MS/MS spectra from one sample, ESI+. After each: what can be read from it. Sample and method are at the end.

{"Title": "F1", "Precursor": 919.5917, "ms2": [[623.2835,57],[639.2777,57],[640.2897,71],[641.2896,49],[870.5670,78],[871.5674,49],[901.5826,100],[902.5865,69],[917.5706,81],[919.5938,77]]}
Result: Losses from the precursor: H2O to 901.5826. Elutes at 10.8 min.

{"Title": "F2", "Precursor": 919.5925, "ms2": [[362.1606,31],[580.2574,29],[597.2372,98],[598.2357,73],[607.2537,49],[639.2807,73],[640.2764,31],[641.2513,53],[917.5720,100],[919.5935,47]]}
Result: Unknown. Elutes at 10.9 min.

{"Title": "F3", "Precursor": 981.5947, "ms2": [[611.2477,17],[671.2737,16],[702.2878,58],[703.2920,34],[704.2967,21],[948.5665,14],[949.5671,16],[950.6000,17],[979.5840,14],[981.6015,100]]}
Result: Losses from the precursor: CH4O to 949.5671. Elutes at 11.0 min.

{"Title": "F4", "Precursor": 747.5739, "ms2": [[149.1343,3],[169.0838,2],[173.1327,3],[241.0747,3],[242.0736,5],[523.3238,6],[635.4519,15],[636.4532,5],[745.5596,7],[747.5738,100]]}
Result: By mass alone: 173.1327 C13H17+. Elutes at 11.0 min.

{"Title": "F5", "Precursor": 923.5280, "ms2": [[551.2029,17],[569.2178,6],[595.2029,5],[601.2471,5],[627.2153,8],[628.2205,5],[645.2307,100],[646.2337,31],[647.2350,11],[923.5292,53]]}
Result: C55H72N4NaO7+; most likely C55H72N4O7 as [M+Na]+. No structure assigned. Class: Tetrapyrroles and derivatives. This ion alone may not settle the call. Estimated probability 0.77. Elutes at 11.1 min.
Peak assignments: 923.5292 C55H72N4NaO7+ precursor | 601.2471 C36H33N4O5+

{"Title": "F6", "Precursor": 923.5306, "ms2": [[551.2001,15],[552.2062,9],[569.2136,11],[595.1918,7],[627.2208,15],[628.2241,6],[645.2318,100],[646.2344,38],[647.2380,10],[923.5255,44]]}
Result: C55H72N4NaO7+; most likely C55H72N4O7 as [M+Na]+. No structure assigned. Class: Tetrapyrroles and derivatives. This ion alone may not settle the call. Estimated probability 0.77. Elutes at 11.1 min.
Peak assignments: 923.5255 C55H72N4NaO7+ precursor | 627.2208 C35H32N4NaO6+ | 595.1918 C34H28N4NaO5+ | 569.2136 C33H30N4NaO4+ | 552.2062 C30H31N3NaO6+ | 551.2001 C32H32NaO7+

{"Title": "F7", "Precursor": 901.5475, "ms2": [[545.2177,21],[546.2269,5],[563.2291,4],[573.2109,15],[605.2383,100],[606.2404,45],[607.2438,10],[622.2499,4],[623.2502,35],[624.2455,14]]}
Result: [M+H]+ of C55H72N4O7; a weak lead is C=Cc1c(C)c2cc3nc(c4c5[nH]c(cc6nc(cc1[nH]2)C(C=O)=C6CC)c(C)c5C(=O)C4(O)C(=O)OC)C(CCC(=O)OCC=C(C)CCCC(C)CCCC(C)CCCC(C)C)C3C or something close to it. Class: Tetrapyrroles and derivatives. Estimated probability 0.52. Elutes at 11.1 min.
Peak assignments: 623.2502 C35H35N4O7+ | 622.2499 C36H36N3O7+ | 605.2383 C35H33N4O6+ | 573.2109 C34H29N4O5+ | 563.2291 C33H31N4O5+ | 546.2269 C35H32NO5+ | 545.2177 C33H29N4O4+
Chance of each structure for C55H72N4O7 [M+H]+: 52% C=Cc1c(C)c2cc3nc(c4c5[nH]c(cc6nc(cc1[nH]2)C(C=O)=C6CC)c(C)c5C(=O)C4(O)C(=O)OC)C(CCC(=O)OCC=C(C)CCCC(C)CCCC(C)CCCC(C)C)C3C | 48% something else

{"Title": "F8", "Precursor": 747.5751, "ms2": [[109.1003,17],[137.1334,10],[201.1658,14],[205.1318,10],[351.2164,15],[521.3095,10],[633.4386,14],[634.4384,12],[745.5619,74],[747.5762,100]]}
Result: Best ion formula, uncertain: C43H80NaO8+. This ion alone may not settle the call. Elutes at 11.1 min.

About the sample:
Organism or sample type: Acer (maple)
Instrument: maXis
Study design: Deconstruction of a lab-maintained Atta texana fungus garden into maple leaves, garden layers (top to bottom) and trash sections to map molecular changes as plant substrate is predigested. Extracts were profiled by LC-MS/MS.
Method: maXis Q-TOF, C18, positive ESI
Material: maple leaves
Extract: DCM:MeOH 2:1
Data set: 3DAtta texana fungus garden
Keywords: Atta texana, Fungus-growing Atta texana
